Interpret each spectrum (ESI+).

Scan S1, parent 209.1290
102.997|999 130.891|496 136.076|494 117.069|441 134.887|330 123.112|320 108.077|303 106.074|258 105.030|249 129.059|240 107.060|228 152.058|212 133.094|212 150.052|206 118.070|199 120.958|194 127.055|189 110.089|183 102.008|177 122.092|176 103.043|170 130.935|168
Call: Small ions: 136.076 C8H10NO+. No formula scored well. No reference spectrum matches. Observed at 1581 s.

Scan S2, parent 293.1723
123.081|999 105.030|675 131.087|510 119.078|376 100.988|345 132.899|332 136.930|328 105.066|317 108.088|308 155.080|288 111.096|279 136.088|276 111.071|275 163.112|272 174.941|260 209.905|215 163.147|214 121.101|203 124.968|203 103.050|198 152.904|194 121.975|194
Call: Small ions: 136.088 C7H10N3+, 105.066 C3H9N2O2+. No formula scored well. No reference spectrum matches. Observed at 1597 s.

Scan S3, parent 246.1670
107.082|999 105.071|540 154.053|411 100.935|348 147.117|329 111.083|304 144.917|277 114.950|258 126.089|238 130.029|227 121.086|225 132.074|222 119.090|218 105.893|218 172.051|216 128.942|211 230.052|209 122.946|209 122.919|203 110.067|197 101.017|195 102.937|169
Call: Small ions: 121.086 C5H13O3+. No formula scored well. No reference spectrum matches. Observed at 1567 s.

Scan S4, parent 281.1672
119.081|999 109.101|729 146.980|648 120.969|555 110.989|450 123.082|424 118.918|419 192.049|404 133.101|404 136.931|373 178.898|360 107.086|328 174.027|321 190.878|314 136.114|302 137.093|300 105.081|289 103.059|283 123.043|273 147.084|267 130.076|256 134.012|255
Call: Small ions: 109.101 C8H13+, 107.086 C8H11+. No formula scored well. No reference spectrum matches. Observed at 1595 s.

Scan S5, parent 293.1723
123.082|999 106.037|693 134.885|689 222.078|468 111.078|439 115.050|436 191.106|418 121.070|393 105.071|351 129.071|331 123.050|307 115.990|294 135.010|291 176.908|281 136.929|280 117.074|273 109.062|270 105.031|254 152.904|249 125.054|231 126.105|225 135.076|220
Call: Small ions: 115.050 C4H7N2O2+. No formula scored well. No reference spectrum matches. Observed at 1545 s.

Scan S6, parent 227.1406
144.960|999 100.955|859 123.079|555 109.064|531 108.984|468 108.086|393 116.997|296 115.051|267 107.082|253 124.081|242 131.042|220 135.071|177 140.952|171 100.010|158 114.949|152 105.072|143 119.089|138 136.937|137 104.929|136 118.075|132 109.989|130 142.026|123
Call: Small ions: 115.051 C4H7N2O2+, 107.082 C3H11N2O2+. No formula scored well. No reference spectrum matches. Observed at 1563 s.

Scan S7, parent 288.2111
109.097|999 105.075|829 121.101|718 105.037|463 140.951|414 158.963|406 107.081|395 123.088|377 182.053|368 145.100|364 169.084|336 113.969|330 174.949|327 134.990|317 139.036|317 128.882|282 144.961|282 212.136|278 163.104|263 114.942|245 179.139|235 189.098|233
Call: No formula scored well. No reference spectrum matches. Observed at 1570 s.

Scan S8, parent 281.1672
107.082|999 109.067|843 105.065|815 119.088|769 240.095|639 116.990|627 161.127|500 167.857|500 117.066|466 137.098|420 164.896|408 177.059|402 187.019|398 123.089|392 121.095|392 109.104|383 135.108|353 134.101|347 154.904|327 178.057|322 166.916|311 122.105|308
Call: Neutral losses: C6H10O4 to 135.108. No formula scored well. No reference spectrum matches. Observed at 1547 s.

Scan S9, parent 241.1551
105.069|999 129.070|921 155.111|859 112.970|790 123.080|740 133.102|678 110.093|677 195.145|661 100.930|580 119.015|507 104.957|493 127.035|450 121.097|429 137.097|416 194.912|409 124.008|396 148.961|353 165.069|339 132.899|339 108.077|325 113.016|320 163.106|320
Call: Best ion formula, uncertain: C12H21N2O3+. This scan alone may not settle the call. Much of the strong signal is not assigned to this ion. Observed at 1578 s.

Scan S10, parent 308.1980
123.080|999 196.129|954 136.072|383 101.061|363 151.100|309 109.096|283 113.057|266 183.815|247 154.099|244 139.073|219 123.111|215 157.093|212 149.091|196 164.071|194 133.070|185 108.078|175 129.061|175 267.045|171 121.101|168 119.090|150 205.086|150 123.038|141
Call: Small ions: 121.101 C9H13+. No formula scored well. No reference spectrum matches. Observed at 1558 s.

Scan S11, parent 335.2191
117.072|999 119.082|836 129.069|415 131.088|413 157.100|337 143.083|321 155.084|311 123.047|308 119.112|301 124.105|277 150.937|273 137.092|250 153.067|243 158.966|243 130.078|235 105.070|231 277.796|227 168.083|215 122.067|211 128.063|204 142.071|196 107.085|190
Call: Small ions: 119.082 C4H11N2O2+, 105.070 C8H9+. No formula scored well. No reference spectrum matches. Observed at 1556 s.

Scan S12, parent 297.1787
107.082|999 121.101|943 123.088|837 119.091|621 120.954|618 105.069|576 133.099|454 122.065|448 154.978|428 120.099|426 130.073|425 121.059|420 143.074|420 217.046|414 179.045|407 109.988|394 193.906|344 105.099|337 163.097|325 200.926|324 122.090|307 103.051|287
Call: Small ions: 163.097 C7H15O4+. No formula scored well. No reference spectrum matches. Observed at 1559 s.

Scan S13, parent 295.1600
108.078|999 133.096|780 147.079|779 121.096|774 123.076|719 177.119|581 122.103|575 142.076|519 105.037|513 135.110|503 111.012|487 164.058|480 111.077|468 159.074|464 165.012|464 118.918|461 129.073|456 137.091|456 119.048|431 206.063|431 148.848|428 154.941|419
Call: No formula scored well. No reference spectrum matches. Observed at 1577 s.

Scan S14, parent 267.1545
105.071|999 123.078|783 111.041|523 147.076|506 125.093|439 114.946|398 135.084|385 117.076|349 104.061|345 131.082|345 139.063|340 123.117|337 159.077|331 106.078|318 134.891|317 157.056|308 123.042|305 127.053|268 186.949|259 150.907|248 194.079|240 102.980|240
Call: Small ions: 147.076 C5H11N2O3+, 131.082 C5H11N2O2+, 123.117 C9H15+. No formula scored well. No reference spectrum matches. Observed at 1580 s.

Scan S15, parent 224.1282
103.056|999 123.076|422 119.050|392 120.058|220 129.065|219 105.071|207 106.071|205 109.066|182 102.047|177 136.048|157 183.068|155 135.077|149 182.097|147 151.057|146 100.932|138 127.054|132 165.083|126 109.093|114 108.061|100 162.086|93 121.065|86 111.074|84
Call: Best ion formula, uncertain: C12H18NO3+. Much of the strong signal is not assigned to this ion. Observed at 1587 s.

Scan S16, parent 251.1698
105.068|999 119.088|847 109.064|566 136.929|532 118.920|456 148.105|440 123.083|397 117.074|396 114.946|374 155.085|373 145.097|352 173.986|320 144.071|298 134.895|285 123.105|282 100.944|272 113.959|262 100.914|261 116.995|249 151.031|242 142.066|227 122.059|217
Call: Small ions: 145.097 C6H13N2O2+. No formula scored well. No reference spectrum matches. Observed at 1553 s.

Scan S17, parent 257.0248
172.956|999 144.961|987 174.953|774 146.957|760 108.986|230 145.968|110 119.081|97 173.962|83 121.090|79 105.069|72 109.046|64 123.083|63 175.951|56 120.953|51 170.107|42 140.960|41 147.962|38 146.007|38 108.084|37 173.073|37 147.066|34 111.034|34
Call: Likely inorganic or metal-containing ion. Observed at 1588 s.

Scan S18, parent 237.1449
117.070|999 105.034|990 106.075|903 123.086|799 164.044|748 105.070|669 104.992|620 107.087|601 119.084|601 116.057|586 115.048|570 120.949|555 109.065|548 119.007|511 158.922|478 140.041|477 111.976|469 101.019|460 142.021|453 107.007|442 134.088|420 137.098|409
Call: No formula scored well. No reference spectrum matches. Observed at 1562 s.

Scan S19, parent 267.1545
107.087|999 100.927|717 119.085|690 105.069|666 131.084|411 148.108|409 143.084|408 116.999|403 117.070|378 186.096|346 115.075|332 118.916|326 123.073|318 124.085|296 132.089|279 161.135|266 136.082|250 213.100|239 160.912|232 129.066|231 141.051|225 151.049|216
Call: Small ions: 117.070 C9H9+, 115.075 C6H11O2+. No formula scored well. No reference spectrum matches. Observed at 1543 s.

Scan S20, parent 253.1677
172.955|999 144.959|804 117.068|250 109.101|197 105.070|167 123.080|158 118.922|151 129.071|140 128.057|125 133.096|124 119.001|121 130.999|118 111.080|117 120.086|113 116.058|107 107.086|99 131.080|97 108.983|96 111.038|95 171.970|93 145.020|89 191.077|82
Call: Small ions: 107.086 C8H11+, 105.070 C8H9+. No formula scored well. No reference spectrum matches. Observed at 1572 s.

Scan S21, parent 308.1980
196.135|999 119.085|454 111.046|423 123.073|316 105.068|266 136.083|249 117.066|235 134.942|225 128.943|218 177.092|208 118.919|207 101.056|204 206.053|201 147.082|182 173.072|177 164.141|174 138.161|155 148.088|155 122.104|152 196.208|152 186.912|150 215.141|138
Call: Small ions: 117.066 C4H9N2O2+. No formula scored well. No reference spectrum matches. Observed at 1585 s.

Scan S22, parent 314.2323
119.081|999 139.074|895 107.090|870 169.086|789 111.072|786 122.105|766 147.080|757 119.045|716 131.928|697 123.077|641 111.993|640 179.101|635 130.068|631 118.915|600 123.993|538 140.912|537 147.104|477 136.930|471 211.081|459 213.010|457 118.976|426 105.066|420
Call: Small ions: 105.066 C3H9N2O2+. No formula scored well. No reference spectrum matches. Observed at 1598 s.

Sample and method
Listed for the study as a whole: rat, mouse
Mass spectrometer: 6530 QTOF/MS
Preparation in this study: Plasma samples from orally dosed animals analysed by LC-MS/MS on an Agilent 6530 QTOF.
This injection: time: 2 h; material: plasma
Project: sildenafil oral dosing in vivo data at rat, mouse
Keywords: sildenafil, in vivo, oral dosing, rat, mouse
Accession: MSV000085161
